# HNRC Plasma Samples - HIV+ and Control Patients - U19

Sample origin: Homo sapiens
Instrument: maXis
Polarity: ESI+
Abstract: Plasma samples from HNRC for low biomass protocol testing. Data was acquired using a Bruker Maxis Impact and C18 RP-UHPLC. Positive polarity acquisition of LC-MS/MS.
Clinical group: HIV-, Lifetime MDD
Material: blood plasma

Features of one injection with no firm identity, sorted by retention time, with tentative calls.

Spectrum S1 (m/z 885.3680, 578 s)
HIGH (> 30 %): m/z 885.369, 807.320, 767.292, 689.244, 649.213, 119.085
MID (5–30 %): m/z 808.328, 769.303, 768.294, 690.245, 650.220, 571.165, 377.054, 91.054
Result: Precursor loses C6H6 to 807.320. By mass alone: 119.085 C9H11+, 91.054 C7H7+.

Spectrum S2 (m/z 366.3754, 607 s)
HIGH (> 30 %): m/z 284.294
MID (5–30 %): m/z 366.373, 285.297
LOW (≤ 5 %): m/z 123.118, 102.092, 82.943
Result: [M+H]+ of C24H47NO; probably N-cyclohexyloctadecanamide, CCCCCCCCCCCCCCCCCC(=O)NC1CCCCC1 or a near isomer.
Annotated peaks: 366.373 C24H48NO+ precursor; 284.294 C18H38NO+ (loss of C6H10); 102.092 C5H12NO+
Structure candidates for C24H47NO [M+H]+, most likely first: N-cyclohexyloctadecanamide, CCCCCCCCCCCCCCCCCC(=O)NC1CCCCC1: 0.77; other: 0.23

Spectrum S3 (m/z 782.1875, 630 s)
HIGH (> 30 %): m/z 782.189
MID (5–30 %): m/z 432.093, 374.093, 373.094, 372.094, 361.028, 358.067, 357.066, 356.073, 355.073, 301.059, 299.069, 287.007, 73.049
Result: Reads as siloxane background ion. A better scan would help confirm this.

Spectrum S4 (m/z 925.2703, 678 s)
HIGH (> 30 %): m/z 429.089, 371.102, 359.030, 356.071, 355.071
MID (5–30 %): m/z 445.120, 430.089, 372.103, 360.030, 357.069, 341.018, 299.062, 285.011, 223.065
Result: Reads as siloxane background ion.

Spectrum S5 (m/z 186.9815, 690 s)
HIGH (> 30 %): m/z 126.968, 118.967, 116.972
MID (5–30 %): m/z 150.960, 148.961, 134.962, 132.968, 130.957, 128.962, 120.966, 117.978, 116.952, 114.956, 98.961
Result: Reads as inorganic or metal-containing ion.

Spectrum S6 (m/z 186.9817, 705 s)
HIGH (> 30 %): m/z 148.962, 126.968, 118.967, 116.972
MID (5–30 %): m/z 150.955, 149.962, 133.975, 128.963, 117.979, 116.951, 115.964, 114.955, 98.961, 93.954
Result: Reads as inorganic or metal-containing ion.

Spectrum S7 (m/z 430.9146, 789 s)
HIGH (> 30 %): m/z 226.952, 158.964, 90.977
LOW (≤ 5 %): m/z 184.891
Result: Likely salt cluster ion: C6H6O12Na7+.

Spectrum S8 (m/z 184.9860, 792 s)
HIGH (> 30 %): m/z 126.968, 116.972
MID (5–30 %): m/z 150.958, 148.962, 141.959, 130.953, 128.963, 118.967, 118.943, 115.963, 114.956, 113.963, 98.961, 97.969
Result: Reads as inorganic or metal-containing ion.
